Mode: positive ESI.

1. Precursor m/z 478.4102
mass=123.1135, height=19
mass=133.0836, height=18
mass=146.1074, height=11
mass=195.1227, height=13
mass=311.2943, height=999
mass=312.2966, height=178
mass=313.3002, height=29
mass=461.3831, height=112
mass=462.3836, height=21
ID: The ion is C26H56NO6+. Much of the strong signal is not assigned to this ion. Retention time: 8.1 min.

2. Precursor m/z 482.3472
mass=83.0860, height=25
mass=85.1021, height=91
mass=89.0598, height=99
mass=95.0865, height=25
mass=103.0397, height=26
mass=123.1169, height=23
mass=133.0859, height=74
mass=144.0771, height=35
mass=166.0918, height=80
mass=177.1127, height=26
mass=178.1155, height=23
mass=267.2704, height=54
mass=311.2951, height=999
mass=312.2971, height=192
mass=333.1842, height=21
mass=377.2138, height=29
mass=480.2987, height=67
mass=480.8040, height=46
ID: Low-mass fragments fit 89.0598 C4H9O2+. Formula candidates: C27H48NO6+, score 0.39. Retention time: 7.9 min.

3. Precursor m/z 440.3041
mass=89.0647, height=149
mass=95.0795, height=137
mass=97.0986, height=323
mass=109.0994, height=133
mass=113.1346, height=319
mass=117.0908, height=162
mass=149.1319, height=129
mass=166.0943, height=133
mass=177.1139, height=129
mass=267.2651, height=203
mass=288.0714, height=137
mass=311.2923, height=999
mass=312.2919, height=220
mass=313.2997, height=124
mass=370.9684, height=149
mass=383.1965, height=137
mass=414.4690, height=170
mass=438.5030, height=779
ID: Low-mass fragments fit 149.1319 C11H17+. Retention time: 7.9 min.

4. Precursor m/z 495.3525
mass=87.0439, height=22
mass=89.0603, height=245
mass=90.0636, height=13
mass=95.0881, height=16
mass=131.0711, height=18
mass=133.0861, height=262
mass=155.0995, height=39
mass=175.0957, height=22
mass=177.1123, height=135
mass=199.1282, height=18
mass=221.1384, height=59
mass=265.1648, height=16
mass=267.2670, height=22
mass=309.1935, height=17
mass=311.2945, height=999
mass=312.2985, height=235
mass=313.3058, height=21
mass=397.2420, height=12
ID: Ion formula probably C24H52N2O6P+. This scan alone may not settle the call. Retention time: 7.9 min.
Assigned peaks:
311.2945: C20H39O2+

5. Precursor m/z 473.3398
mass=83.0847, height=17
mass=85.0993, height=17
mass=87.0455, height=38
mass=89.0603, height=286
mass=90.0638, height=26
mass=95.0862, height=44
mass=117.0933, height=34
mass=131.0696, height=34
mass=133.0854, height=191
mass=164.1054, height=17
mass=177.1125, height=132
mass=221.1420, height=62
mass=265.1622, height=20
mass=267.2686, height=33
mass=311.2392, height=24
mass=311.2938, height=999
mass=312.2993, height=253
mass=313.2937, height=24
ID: [M+Na]+ of C31H46O2; a weak lead is Phylloquinone, CC(=CCC1=C(C)C(=O)c2ccccc2C1=O)CCCC(C)CCCC(C)CCCC(C)C or something close to it. This scan alone may not settle the call. Retention time: 7.9 min.
Ranked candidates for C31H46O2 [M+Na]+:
Phylloquinone, CC(=CCC1=C(C)C(=O)c2ccccc2C1=O)CCCC(C)CCCC(C)CCCC(C)C, p=53%
something else, p=47%
Assigned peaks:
95.0862: C7H11+
311.2938: C20H39O2+

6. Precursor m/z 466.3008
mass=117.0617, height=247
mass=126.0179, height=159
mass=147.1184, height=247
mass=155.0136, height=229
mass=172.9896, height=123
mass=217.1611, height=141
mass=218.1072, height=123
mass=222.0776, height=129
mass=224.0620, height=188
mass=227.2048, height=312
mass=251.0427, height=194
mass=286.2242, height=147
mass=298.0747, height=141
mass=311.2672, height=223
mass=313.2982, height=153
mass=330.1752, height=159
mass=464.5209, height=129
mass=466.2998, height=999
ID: Ion formula probably C26H44NO4S+. This scan alone may not settle the call. Retention time: 8.1 min.

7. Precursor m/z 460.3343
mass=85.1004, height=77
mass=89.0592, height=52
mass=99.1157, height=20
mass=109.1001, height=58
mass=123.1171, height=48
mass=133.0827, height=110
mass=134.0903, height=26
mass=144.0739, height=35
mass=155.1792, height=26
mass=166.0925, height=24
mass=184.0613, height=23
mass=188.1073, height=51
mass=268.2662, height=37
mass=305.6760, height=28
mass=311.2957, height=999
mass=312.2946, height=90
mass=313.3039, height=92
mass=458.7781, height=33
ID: Low-mass fragments fit 109.1001 C8H13+, 89.0592 C4H9O2+, 85.1004 C6H13+. Retention time: 7.9 min.

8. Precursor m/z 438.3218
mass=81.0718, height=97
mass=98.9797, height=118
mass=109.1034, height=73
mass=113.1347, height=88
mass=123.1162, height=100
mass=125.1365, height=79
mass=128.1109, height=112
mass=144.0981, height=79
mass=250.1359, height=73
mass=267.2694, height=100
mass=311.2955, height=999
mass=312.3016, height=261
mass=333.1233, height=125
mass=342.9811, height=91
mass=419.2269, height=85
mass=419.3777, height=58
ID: Ion formula probably C25H44NO5+. Retention time: 7.9 min.
Assigned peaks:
123.1162: C9H15+
267.2694: C18H35O+
311.2955: C20H39O2+

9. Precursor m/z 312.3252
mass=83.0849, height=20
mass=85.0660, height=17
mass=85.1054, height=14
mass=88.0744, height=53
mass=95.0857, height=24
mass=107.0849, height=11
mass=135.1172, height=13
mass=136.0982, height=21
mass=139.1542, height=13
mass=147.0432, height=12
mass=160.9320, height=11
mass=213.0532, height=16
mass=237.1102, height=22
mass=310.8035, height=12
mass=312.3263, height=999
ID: The ion is C20H42NO+. This scan alone may not settle the call. Retention time: 8.0 min.

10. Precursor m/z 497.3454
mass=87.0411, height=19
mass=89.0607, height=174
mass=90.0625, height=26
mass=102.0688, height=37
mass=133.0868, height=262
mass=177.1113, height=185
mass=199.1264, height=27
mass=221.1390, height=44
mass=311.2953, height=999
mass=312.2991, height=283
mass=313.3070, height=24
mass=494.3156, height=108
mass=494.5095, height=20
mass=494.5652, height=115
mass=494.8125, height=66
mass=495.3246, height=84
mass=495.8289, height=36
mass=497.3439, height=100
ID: Ion formula probably C26H50NaO7+. This ion alone may not settle the call. Retention time: 7.8 min.
Assigned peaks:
311.2953: C20H39O2+
497.3439: C26H50NaO7+ precursor

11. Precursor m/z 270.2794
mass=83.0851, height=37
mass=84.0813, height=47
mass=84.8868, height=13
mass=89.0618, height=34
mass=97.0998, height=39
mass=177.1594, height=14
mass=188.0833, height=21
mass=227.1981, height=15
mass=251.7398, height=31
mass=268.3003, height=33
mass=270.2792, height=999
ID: C17H36NO+; most likely C17H35NO as [M+H]+. No structure assigned. Retention time: 8.1 min.

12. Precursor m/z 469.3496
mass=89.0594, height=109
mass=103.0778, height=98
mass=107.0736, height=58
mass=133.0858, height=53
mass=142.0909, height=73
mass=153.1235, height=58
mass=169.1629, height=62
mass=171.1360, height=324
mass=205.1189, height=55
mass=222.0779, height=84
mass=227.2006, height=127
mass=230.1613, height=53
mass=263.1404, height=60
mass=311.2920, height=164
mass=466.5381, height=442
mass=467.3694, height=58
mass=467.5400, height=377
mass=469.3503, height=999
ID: Low-mass fragments fit 89.0594 C4H9O2+. Often a marker: 89.0594 (polyethylene glycol unit); isomers are possible. Retention time: 7.8 min.

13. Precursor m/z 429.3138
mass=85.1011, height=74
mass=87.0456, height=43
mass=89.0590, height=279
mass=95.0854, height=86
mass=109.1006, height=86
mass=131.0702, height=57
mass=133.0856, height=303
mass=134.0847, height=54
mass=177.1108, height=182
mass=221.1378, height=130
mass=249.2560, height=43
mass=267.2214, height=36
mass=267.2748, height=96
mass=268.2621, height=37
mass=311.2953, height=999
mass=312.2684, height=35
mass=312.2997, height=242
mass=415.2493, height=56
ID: Ion formula probably C26H41N2O3+. This scan alone may not settle the call. Retention time: 7.9 min.

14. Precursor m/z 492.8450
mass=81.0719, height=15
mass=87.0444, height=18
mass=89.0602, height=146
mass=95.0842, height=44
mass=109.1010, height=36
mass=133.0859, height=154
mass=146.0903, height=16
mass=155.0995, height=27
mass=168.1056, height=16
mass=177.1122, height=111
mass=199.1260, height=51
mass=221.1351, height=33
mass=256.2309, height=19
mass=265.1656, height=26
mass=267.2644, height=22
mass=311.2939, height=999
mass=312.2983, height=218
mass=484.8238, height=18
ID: Low-mass fragments fit 89.0602 C4H9O2+. Retention time: 7.9 min.

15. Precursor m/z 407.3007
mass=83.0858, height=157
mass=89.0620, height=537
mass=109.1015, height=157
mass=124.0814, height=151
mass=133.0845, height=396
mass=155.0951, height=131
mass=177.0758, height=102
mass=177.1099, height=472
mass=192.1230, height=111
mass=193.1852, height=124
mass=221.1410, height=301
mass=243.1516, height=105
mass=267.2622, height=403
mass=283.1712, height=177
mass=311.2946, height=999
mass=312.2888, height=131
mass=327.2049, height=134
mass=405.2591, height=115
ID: Ion formula probably C21H43O7+. Much of the strong signal is not assigned to this ion. Retention time: 7.9 min.

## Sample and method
Sample origin: Homo sapiens
Instrument: maXis impact HD
Sample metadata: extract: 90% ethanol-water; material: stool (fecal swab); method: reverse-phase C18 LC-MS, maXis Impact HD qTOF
Dataset: American Gut Phase 1 - Metabolomics
MassIVE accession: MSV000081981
